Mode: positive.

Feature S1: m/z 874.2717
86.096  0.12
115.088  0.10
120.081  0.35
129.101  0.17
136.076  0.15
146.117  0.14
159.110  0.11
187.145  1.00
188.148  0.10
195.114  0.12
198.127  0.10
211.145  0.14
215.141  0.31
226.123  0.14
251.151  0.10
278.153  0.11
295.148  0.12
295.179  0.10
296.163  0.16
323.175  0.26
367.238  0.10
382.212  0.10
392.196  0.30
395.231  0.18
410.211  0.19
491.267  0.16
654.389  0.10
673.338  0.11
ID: Small ions: 115.088 C5H11N2O+, 86.096 C5H12N+. No formula scored well. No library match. Retention time: 5.3 min.

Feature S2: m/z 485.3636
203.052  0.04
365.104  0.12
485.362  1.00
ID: Composition C29H50NaO4+; not identified further. Another ion of the same compound would help confirm this. Retention time: 8.3 min.

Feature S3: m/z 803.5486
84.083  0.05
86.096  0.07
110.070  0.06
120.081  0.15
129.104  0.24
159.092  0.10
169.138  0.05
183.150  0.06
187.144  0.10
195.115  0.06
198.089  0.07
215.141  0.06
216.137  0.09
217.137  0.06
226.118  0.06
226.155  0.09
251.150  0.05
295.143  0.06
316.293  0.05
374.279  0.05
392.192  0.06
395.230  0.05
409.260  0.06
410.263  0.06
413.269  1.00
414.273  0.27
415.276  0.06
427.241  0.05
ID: Small ions: 86.096 C5H12N+. No formula scored well. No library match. Retention time: 5.7 min.

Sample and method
Organism or sample type: Mus musculus
Mass spectrometer: impact
Run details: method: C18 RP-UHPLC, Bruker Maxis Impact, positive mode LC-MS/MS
